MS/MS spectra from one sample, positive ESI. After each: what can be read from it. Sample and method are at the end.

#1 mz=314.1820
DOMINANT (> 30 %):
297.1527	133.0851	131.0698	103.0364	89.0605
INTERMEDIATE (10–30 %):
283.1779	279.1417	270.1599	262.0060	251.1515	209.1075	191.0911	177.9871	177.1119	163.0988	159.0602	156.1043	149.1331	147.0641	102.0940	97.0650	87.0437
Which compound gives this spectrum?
Low-mass fragments fit 89.0605 C4H9O2+, 87.0437 C4H7O2+. Elutes at 0.7 min.

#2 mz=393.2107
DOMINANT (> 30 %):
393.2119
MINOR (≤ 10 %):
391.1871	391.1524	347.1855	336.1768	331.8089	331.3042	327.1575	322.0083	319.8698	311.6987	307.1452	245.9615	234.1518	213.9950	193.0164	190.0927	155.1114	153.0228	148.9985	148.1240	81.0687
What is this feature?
Ion formula probably C16H34NaO9+. Another ion of the same compound would help confirm this. Elutes at 1.2 min.

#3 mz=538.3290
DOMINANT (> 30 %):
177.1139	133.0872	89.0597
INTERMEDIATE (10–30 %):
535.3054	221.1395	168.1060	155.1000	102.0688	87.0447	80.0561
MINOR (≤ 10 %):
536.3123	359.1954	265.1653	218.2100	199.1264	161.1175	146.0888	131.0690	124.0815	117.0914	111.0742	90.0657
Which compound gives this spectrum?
Low-mass fragments fit 133.0872 C6H13O3+, 89.0597 C4H9O2+, 87.0447 C4H7O2+. Elutes at 2.7 min.

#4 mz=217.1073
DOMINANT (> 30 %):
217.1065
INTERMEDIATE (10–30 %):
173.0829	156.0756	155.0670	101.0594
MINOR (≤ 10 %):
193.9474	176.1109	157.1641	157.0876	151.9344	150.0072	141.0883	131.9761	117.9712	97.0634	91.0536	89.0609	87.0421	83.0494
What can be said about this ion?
Ion formula probably C9H14N4NaO+. The call may need more than this one scan. Elutes at 1.7 min.

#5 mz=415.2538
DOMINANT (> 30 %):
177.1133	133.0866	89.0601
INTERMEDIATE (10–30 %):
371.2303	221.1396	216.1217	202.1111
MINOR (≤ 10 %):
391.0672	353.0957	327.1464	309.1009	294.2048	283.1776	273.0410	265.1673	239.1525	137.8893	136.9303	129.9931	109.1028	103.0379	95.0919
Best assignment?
Likely Nonaethylene glycol, OCCOCCOCCOCCOCCOCCOCCOCCOCCO (C18H38O10, [M+H]+). Class: Organooxygen compounds. Elutes at 2.2 min.
Annotated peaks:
  371.2303 C16H35O9+ loss of C2H4O
  283.1776 C12H27O7+
  221.1396 C10H21O5+
  177.1133 C8H17O4+
  133.0866 C6H13O3+
  89.0601 C4H9O2+
Ranked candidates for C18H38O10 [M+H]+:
  Nonaethylene glycol, OCCOCCOCCOCCOCCOCCOCCOCCOCCO: 0.78
  something else: 0.22

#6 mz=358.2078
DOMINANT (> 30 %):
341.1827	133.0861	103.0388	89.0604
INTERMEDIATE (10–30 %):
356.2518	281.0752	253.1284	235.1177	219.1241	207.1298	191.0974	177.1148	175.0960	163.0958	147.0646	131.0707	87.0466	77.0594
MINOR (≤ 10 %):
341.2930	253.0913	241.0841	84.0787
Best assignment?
Probably not a sample metabolite as such: magnesium adduct ion, MgC16H33N3O2Cl+. Elutes at 1.1 min.

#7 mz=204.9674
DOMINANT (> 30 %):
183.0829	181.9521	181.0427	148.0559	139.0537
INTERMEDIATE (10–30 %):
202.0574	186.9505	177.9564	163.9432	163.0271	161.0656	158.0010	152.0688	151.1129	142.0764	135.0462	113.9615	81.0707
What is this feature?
Mass differences fit HCN to 177.9564. Elutes at 1.7 min.

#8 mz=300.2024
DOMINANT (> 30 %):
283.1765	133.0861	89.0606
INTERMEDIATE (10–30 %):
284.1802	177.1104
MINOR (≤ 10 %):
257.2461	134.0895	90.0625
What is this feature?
Ion formula probably C12H30NO7+. Another ion of the same compound would help confirm this. Elutes at 0.7 min.
Annotated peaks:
  283.1765 C12H27O7+ loss of NH3
  133.0861 C6H13O3+
  89.0606 C4H9O2+

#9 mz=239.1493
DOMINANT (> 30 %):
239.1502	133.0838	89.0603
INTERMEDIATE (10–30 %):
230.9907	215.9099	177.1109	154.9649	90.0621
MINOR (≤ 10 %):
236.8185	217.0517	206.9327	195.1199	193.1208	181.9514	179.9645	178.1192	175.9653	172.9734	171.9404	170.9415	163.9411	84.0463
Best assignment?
Tentatively pentaethylene glycol, OCCOCCOCCOCCOCCO (C10H22O6, [M+H]+). Elutes at 0.5 min.

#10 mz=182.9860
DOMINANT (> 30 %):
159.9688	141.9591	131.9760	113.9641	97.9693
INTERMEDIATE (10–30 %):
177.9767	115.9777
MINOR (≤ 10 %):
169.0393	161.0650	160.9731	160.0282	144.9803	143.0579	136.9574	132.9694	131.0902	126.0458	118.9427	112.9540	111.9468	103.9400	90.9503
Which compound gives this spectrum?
Reads as inorganic or metal-containing ion. Elutes at 0.9 min.

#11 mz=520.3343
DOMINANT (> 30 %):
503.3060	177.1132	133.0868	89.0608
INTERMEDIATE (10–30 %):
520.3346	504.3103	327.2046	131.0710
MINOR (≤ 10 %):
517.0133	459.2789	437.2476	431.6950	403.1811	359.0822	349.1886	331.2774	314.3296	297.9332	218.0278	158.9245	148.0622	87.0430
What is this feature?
Likely undecaethylene glycol, OCCOCCOCCOCCOCCOCCOCCOCCOCCOCCOCCO (C22H46O12, [M+NH4]+). Class: Organooxygen compounds. Elutes at 0.9 min.
Annotated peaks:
  520.3346 precursor
  503.3060 C22H47O12+ loss of NH3
  327.2046 C14H31O8+
  177.1132 C8H17O4+
  133.0868 C6H13O3+
  131.0710 C6H11O3+
  89.0608 C4H9O2+
Ranked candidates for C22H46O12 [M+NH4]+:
  undecaethylene glycol, OCCOCCOCCOCCOCCOCCOCCOCCOCCOCCOCCO: 0.87
  something else: 0.13

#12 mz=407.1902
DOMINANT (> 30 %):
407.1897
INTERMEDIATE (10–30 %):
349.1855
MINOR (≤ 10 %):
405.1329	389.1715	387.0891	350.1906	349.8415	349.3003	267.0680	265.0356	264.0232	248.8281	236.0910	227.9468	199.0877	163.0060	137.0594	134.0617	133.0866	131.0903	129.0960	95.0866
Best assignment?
Ion formula probably C16H32NaO10+. This scan alone may not settle the call. Elutes at 2.2 min.
Annotated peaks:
  407.1897 precursor
  137.0594 C8H9O2+
  133.0866 C6H13O3+
  95.0866 C7H11+

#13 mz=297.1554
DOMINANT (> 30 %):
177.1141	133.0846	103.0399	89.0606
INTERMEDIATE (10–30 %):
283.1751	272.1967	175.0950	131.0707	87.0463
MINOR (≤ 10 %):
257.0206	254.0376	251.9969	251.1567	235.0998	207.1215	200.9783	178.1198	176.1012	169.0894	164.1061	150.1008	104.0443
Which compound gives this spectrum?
Ion formula probably C12H25O8+. Elutes at 0.7 min.
Annotated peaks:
  131.0707 C6H11O3+
  103.0399 C4H7O3+
  89.0606 C4H9O2+

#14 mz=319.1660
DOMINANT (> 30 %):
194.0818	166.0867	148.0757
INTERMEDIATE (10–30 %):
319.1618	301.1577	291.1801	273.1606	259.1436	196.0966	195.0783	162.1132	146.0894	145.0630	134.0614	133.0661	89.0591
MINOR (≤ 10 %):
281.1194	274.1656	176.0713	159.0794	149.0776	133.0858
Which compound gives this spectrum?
Likely formula C17H22N2O4 ([M+H]+, ion C17H23N2O4+). Elutes at 2.7 min.
Annotated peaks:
  301.1577 C17H21N2O3+ loss of H2O
  273.1606 C16H21N2O2+ loss of CH2O2
  259.1436 C15H19N2O2+ loss of C2H4O2
  196.0966 C10H14NO3+
  195.0783 C9H11N2O3+
  194.0818 C10H12NO3+
  176.0713 C10H10NO2+
  166.0867 C9H12NO2+
  162.1132 C7H16NO3+
  148.0757 C9H10NO+
  134.0614 C8H8NO+
  133.0661 C9H9O+
Ranked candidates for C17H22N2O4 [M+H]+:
  CCc1c(Cc2[nH]c(C(=O)O)c(C)c2CC)[nH]c(C(=O)O)c1C: 0.21
  something else: 0.79

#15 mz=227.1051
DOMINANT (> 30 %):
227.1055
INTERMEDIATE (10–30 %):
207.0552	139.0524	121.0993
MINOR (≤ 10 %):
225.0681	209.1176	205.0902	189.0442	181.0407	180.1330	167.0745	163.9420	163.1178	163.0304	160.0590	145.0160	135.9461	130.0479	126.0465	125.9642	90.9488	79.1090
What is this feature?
No confident match or formula. Elutes at 2.3 min.

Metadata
Organism or sample type: Homo sapiens
Acquired on: maXis
Study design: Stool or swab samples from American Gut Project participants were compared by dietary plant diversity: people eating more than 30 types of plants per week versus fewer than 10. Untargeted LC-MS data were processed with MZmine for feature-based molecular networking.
Method: maXis QTOF LC-MS
Project: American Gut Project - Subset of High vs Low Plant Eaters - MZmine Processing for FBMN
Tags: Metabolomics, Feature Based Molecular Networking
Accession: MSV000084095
